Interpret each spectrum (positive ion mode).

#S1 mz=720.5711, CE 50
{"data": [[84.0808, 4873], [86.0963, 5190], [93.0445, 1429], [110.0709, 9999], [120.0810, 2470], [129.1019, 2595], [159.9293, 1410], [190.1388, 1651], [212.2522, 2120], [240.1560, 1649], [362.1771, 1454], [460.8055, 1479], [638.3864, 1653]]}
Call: Fragments with one fitting formula: 129.1019 C6H13N2O+, 120.0810 C8H10N+, 110.0709 C5H8N3+, 93.0445 C5H5N2+, 86.0963 C5H12N+, 84.0808 C5H10N+. Possible markers: 120.0810 (phenylalanine immonium), 110.0709 (histidine immonium), 86.0963 (leucine or isoleucine immonium). No confident formula. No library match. tR 16.5 min.

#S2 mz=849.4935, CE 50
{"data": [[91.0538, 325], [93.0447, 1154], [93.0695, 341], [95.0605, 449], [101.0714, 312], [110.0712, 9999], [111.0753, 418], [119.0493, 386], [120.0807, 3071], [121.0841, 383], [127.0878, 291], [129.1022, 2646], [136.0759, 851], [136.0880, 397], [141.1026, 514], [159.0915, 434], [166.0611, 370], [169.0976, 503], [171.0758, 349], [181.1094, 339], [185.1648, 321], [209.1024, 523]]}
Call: Fragments with one fitting formula: 141.1026 C7H13N2O+, 136.0759 C8H10NO+, 129.1022 C6H13N2O+, 120.0807 C8H10N+, 110.0712 C5H8N3+, 93.0447 C5H5N2+. Possible markers: 120.0807 (phenylalanine immonium), 110.0712 (histidine immonium). No confident formula. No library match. The spectrum may be mixed. tR 16.7 min.

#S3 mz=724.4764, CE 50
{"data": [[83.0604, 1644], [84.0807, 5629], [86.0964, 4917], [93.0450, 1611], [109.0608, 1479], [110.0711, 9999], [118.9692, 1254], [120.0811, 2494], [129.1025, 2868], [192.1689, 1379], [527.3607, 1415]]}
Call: Fragments with one fitting formula: 129.1025 C6H13N2O+, 120.0811 C8H10N+, 110.0711 C5H8N3+, 93.0450 C5H5N2+, 86.0964 C5H12N+, 84.0807 C5H10N+, 83.0604 C4H7N2+. Possible markers: 120.0811 (phenylalanine immonium), 110.0711 (histidine immonium), 86.0964 (leucine or isoleucine immonium). No confident formula. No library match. tR 16.7 min.

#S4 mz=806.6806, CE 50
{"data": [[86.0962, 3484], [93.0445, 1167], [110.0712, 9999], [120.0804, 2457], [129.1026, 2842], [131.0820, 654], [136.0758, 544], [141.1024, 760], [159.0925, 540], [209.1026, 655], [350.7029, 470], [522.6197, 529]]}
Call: Fragments with one fitting formula: 141.1024 C7H13N2O+, 136.0758 C8H10NO+, 129.1026 C6H13N2O+, 120.0804 C8H10N+, 110.0712 C5H8N3+, 93.0445 C5H5N2+, 86.0962 C5H12N+. Possible markers: 120.0804 (phenylalanine immonium), 110.0712 (histidine immonium), 86.0962 (leucine or isoleucine immonium). No confident formula. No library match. The spectrum may be mixed. tR 16.7 min.

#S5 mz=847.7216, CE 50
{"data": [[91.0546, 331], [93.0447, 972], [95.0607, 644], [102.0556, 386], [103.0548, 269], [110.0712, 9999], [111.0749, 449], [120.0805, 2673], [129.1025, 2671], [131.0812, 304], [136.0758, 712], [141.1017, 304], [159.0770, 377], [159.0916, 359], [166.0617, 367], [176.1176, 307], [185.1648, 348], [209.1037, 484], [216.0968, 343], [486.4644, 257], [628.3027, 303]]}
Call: Fragments with one fitting formula: 136.0758 C8H10NO+, 129.1025 C6H13N2O+, 120.0805 C8H10N+, 110.0712 C5H8N3+, 95.0607 C5H7N2+, 93.0447 C5H5N2+. Possible markers: 120.0805 (phenylalanine immonium), 110.0712 (histidine immonium). No confident formula. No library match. The spectrum may be mixed. tR 16.7 min.

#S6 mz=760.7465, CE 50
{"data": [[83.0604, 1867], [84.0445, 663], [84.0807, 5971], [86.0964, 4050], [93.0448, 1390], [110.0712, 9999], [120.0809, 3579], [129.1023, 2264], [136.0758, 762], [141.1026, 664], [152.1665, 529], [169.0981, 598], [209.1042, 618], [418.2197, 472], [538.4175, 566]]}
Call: Fragments with one fitting formula: 141.1026 C7H13N2O+, 136.0758 C8H10NO+, 129.1023 C6H13N2O+, 120.0809 C8H10N+, 110.0712 C5H8N3+, 93.0448 C5H5N2+, 86.0964 C5H12N+, 84.0807 C5H10N+, 84.0445 C4H6NO+, 83.0604 C4H7N2+. Possible markers: 120.0809 (phenylalanine immonium), 110.0712 (histidine immonium), 86.0964 (leucine or isoleucine immonium). No confident formula. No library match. tR 16.7 min.

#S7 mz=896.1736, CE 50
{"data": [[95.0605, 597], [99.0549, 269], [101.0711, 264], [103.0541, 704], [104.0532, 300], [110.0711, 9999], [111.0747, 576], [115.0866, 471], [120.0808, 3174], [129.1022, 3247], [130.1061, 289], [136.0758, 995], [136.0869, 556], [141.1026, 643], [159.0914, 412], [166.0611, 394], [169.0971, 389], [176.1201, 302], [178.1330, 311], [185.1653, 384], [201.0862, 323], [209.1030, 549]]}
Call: Fragments with one fitting formula: 141.1026 C7H13N2O+, 136.0869 C7H10N3+, 136.0758 C8H10NO+, 129.1022 C6H13N2O+, 120.0808 C8H10N+, 110.0711 C5H8N3+, 103.0541 C8H7+, 95.0605 C5H7N2+. Possible markers: 120.0808 (phenylalanine immonium), 110.0711 (histidine immonium). No confident formula. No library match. The spectrum may be mixed. tR 16.8 min.

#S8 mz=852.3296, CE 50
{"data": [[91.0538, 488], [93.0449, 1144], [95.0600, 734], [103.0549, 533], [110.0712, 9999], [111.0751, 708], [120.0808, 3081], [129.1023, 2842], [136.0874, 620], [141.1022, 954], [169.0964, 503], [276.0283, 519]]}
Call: Fragments with one fitting formula: 141.1022 C7H13N2O+, 129.1023 C6H13N2O+, 120.0808 C8H10N+, 110.0712 C5H8N3+, 95.0600 C5H7N2+, 93.0449 C5H5N2+. Possible markers: 120.0808 (phenylalanine immonium), 110.0712 (histidine immonium). No confident formula. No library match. The spectrum may be mixed. tR 16.8 min.

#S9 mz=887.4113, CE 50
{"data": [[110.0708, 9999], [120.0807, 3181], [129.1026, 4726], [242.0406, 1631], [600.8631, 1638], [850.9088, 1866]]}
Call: Fragments with one fitting formula: 129.1026 C6H13N2O+, 120.0807 C8H10N+, 110.0708 C5H8N3+. Possible markers: 120.0807 (phenylalanine immonium), 110.0708 (histidine immonium). No confident formula. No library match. The spectrum may be mixed. tR 16.9 min.

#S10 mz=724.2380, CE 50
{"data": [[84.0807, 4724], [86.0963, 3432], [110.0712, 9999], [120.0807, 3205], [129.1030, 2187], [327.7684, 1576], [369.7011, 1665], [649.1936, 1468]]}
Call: Fragments with one fitting formula: 120.0807 C8H10N+, 110.0712 C5H8N3+, 86.0963 C5H12N+, 84.0807 C5H10N+. Possible markers: 120.0807 (phenylalanine immonium), 110.0712 (histidine immonium), 86.0963 (leucine or isoleucine immonium). Tentative formulas, best first: C32H44N3O12P2+ 0.11. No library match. tR 17.0 min.

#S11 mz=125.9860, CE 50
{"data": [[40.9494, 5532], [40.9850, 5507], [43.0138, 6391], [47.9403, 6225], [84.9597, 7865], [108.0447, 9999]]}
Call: Likely inorganic or metal-containing ion. (p = 0.65). tR 17.1 min.

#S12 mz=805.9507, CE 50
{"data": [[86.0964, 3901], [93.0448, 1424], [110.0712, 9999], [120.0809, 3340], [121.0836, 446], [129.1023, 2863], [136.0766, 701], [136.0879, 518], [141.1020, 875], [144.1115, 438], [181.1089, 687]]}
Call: Fragments with one fitting formula: 141.1020 C7H13N2O+, 129.1023 C6H13N2O+, 120.0809 C8H10N+, 110.0712 C5H8N3+, 93.0448 C5H5N2+, 86.0964 C5H12N+. Possible markers: 120.0809 (phenylalanine immonium), 110.0712 (histidine immonium), 86.0964 (leucine or isoleucine immonium). No confident formula. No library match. The spectrum may be mixed. tR 17.2 min.

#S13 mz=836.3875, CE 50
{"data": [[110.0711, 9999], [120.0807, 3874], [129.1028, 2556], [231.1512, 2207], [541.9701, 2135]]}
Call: Fragments with one fitting formula: 120.0807 C8H10N+, 110.0711 C5H8N3+. Possible markers: 120.0807 (phenylalanine immonium), 110.0711 (histidine immonium). No confident formula. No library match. The spectrum may be mixed. tR 17.3 min.

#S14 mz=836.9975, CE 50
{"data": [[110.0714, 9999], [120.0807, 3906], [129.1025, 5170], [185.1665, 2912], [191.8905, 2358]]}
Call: Fragments with one fitting formula: 129.1025 C6H13N2O+, 120.0807 C8H10N+, 110.0714 C5H8N3+. Possible markers: 120.0807 (phenylalanine immonium), 110.0714 (histidine immonium). No confident formula. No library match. The spectrum may be mixed. tR 17.3 min.

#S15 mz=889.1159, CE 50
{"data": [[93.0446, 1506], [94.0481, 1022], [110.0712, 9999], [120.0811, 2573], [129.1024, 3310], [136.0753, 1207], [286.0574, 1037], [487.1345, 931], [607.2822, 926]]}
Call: Fragments with one fitting formula: 136.0753 C8H10NO+, 129.1024 C6H13N2O+, 120.0811 C8H10N+, 110.0712 C5H8N3+, 93.0446 C5H5N2+. Possible markers: 120.0811 (phenylalanine immonium), 110.0712 (histidine immonium). No confident formula. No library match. The spectrum may be mixed. tR 17.3 min.

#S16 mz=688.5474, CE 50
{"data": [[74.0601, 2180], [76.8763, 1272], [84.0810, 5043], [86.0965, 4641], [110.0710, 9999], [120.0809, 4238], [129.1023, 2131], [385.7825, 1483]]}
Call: Fragments with one fitting formula: 129.1023 C6H13N2O+, 120.0809 C8H10N+, 110.0710 C5H8N3+, 86.0965 C5H12N+, 84.0810 C5H10N+, 74.0601 C3H8NO+. Possible markers: 120.0809 (phenylalanine immonium), 110.0710 (histidine immonium), 86.0965 (leucine or isoleucine immonium). No confident formula. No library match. The spectrum may be mixed. tR 17.3 min.

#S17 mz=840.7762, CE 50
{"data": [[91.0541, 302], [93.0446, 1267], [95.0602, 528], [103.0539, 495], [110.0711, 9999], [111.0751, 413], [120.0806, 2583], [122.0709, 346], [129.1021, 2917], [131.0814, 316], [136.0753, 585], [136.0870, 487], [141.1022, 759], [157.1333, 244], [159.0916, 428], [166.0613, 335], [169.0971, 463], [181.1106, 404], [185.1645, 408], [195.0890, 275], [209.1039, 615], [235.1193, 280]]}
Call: Fragments with one fitting formula: 141.1022 C7H13N2O+, 136.0753 C8H10NO+, 129.1021 C6H13N2O+, 120.0806 C8H10N+, 110.0711 C5H8N3+, 95.0602 C5H7N2+, 93.0446 C5H5N2+. Possible markers: 120.0806 (phenylalanine immonium), 110.0711 (histidine immonium). No confident formula. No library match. The spectrum may be mixed. tR 17.4 min.

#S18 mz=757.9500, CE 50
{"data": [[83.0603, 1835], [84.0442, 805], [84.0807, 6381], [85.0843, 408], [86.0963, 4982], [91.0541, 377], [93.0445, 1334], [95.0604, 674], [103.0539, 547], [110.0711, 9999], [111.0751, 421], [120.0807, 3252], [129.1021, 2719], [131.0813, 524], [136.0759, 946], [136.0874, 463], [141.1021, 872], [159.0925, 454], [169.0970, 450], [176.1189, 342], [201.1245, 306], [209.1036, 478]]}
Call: Fragments with one fitting formula: 141.1021 C7H13N2O+, 136.0759 C8H10NO+, 131.0813 C5H11N2O2+, 129.1021 C6H13N2O+, 120.0807 C8H10N+, 110.0711 C5H8N3+, 103.0539 C8H7+, 95.0604 C5H7N2+, 93.0445 C5H5N2+, 86.0963 C5H12N+, 84.0807 C5H10N+, 84.0442 C4H6NO+, 83.0603 C4H7N2+. Possible markers: 120.0807 (phenylalanine immonium), 110.0711 (histidine immonium), 86.0963 (leucine or isoleucine immonium). No confident formula. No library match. tR 17.4 min.

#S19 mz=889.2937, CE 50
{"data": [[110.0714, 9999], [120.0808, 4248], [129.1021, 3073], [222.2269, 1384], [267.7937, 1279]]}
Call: Fragments with one fitting formula: 129.1021 C6H13N2O+, 120.0808 C8H10N+, 110.0714 C5H8N3+. Possible markers: 120.0808 (phenylalanine immonium), 110.0714 (histidine immonium). No confident formula. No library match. The spectrum may be mixed. tR 17.4 min.

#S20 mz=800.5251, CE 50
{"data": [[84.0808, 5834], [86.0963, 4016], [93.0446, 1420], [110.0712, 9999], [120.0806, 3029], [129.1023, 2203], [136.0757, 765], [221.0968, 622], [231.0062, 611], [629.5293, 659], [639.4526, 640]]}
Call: Fragments with one fitting formula: 136.0757 C8H10NO+, 129.1023 C6H13N2O+, 120.0806 C8H10N+, 110.0712 C5H8N3+, 93.0446 C5H5N2+, 86.0963 C5H12N+, 84.0808 C5H10N+. Possible markers: 120.0806 (phenylalanine immonium), 110.0712 (histidine immonium), 86.0963 (leucine or isoleucine immonium). No confident formula. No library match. The spectrum may be mixed. tR 17.4 min.

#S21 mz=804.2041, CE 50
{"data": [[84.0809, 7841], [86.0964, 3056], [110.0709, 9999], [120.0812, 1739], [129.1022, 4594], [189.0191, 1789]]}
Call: Fragments with one fitting formula: 129.1022 C6H13N2O+, 110.0709 C5H8N3+, 86.0964 C5H12N+, 84.0809 C5H10N+. Possible markers: 110.0709 (histidine immonium), 86.0964 (leucine or isoleucine immonium), 84.0809 (lysine or pipecolate immonium). No confident formula. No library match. tR 17.4 min.

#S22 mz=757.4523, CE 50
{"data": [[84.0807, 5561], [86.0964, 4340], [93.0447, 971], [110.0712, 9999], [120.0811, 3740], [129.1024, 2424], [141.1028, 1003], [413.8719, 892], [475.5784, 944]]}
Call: Fragments with one fitting formula: 129.1024 C6H13N2O+, 120.0811 C8H10N+, 110.0712 C5H8N3+, 93.0447 C5H5N2+, 86.0964 C5H12N+, 84.0807 C5H10N+. Possible markers: 120.0811 (phenylalanine immonium), 110.0712 (histidine immonium), 86.0964 (leucine or isoleucine immonium). Tentative formulas, best first: C44H61N4O7+ 0.11. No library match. The spectrum may be mixed. tR 17.5 min.

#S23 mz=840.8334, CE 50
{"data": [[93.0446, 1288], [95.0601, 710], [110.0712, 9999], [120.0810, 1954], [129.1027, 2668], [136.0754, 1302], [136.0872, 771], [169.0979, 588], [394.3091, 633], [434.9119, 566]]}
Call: Fragments with one fitting formula: 136.0872 C7H10N3+, 136.0754 C8H10NO+, 120.0810 C8H10N+, 110.0712 C5H8N3+, 95.0601 C5H7N2+, 93.0446 C5H5N2+. Possible markers: 120.0810 (phenylalanine immonium), 110.0712 (histidine immonium). No confident formula. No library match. tR 17.6 min.

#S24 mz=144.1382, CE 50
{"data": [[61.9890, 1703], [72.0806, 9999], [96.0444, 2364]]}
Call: Ion C8H18NO+, likely [M+H]+ of C8H17NO; structure open. (p = 0.72) The spectrum may be mixed. tR 18.2 min.
Peaks:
  m/z 72.0806 C4H10N+ (C4H8O lost)

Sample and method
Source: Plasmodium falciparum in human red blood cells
Instrument: Thermo Orbitrap Exploris 240
Material: red blood cells
Treatment: vehicle (DMSO)
Time: 12 h
Health: infected
Strain: PfD7-GFP
This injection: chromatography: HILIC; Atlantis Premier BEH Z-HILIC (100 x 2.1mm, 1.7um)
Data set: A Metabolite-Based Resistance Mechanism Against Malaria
